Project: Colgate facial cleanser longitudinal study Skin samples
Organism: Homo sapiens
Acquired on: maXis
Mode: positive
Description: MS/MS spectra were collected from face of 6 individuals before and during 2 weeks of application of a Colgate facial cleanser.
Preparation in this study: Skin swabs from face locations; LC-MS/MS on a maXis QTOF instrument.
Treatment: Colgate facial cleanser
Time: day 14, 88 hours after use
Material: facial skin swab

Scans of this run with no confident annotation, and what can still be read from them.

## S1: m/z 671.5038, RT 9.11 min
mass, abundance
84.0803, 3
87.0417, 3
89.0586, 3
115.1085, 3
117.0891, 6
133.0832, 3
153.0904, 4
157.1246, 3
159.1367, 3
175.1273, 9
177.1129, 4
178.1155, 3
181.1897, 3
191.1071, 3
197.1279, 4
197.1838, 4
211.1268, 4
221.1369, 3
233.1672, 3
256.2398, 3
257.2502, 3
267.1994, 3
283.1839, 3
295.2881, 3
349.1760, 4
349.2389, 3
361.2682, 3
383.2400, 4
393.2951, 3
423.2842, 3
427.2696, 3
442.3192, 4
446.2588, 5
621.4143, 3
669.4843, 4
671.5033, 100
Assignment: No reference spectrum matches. Formula: undetermined. Small ions: 89.0586 C4H9O2+, 84.0803 C5H10N+. Possible markers: 89.0586 (polyethylene glycol unit), 84.0803 (lysine or pipecolate immonium).

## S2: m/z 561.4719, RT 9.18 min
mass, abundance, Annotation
85.1053, 2, 
89.0588, 4, 
116.0715, 3, 
127.1493, 4, 
133.0836, 3, 
142.1653, 2, 
157.1114, 2, 
169.1885, 3, 
171.1376, 91, C10H19O2+
172.1369, 5, 
173.1455, 4, 
175.1336, 3, 
181.1160, 2, 
185.1571, 2, 
187.1538, 3, 
189.1612, 3, 
199.1686, 100, C12H23O2+
200.1695, 12, 
211.1489, 4, 
227.2029, 13, 
233.1772, 3, 
234.1858, 3, 
249.1667, 2, 
251.1520, 3, 
255.2323, 2, 
257.2585, 3, 
261.2188, 3, 
269.2414, 3, 
277.1730, 2, 
277.2348, 3, 
286.2808, 4, 
327.3475, 3, 
365.2563, 3, 
407.2563, 2, 
505.3476, 3, 
559.3824, 4, 
Assignment: Best ion formula, uncertain: C32H65O7+.

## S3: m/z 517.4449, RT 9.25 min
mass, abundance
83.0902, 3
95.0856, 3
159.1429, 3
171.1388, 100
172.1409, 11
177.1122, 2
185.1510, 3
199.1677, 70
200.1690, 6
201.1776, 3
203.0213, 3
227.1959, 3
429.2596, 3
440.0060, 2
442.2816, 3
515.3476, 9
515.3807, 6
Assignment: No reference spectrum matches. Candidate ion formulas, none certain: C30H61O6+ (score 0.57, explains 42%). If right, neutral C30H60O6, [M+H]+. If C30H61O6+: fragments: 199.1677 C12H23O2+, 171.1388 C10H19O2+.

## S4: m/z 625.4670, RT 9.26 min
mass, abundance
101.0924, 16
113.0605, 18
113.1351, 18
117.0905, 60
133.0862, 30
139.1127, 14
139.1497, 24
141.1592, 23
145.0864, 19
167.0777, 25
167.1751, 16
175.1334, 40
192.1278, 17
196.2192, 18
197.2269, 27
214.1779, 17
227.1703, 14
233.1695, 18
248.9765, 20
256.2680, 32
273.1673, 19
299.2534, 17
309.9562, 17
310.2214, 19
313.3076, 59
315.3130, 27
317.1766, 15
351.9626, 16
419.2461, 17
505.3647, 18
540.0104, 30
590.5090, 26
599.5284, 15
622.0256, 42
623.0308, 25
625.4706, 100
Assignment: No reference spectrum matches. Formula: undetermined. Small ions: 139.1127 C9H15O+, 113.0605 C6H9O2+.

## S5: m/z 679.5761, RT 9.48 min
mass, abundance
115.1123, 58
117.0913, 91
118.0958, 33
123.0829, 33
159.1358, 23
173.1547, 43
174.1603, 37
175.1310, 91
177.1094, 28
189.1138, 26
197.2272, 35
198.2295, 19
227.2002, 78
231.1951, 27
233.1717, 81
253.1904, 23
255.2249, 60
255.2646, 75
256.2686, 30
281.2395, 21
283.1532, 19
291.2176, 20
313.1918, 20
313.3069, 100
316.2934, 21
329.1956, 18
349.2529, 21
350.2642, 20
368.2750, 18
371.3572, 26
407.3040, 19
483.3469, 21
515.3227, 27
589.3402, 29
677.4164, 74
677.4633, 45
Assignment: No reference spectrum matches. Formula: undetermined. Small ions: 174.1603 C8H20N3O+, 173.1547 C10H21O2+, 115.1123 C7H15O+.

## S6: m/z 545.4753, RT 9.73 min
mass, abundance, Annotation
113.0589, 12, C6H9O2+
137.0679, 12, 
183.1037, 14, 
188.1525, 8, 
199.1692, 77, C12H23O2+
200.1680, 15, 
201.1806, 7, 
211.0940, 13, 
211.1382, 10, 
213.1834, 10, C13H25O2+
227.2018, 100, C14H27O2+
228.2027, 41, 
255.2300, 36, C16H31O2+
257.2426, 14, 
265.2733, 12, 
269.2485, 11, C17H33O2+
273.1865, 14, 
295.1184, 11, 
305.1402, 11, 
323.1429, 9, 
343.1899, 10, 
349.2591, 7, C18H37O6+
530.5099, 8, 
Assignment: Best ion formula, uncertain: C32H65O6+.

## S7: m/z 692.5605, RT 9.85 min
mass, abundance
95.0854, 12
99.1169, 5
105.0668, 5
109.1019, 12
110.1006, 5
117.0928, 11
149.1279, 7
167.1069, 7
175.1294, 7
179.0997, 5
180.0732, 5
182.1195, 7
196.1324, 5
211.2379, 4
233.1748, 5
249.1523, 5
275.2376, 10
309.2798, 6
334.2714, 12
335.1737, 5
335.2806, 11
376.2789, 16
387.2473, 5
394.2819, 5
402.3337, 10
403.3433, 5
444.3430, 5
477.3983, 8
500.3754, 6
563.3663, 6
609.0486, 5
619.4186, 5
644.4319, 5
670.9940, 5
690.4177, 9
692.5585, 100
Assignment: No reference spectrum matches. Formula: undetermined. Small ions: 109.1019 C8H13+, 99.1169 C7H15+, 95.0854 C7H11+.

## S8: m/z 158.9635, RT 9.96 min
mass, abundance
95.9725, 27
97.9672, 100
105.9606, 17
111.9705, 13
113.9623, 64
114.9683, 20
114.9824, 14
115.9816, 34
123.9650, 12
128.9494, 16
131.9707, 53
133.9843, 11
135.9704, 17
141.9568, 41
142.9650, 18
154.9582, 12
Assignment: Likely inorganic or metal-containing ion.

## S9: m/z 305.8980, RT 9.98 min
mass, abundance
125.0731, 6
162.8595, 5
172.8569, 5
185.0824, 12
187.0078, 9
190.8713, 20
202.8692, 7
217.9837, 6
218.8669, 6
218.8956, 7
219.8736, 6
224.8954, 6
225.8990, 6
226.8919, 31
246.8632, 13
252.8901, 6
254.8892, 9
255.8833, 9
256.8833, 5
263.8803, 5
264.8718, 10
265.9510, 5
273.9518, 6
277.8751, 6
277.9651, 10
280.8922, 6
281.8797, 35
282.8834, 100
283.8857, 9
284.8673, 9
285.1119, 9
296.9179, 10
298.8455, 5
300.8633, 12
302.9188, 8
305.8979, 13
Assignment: Likely inorganic or metal-containing ion. This scan alone may not settle the call.
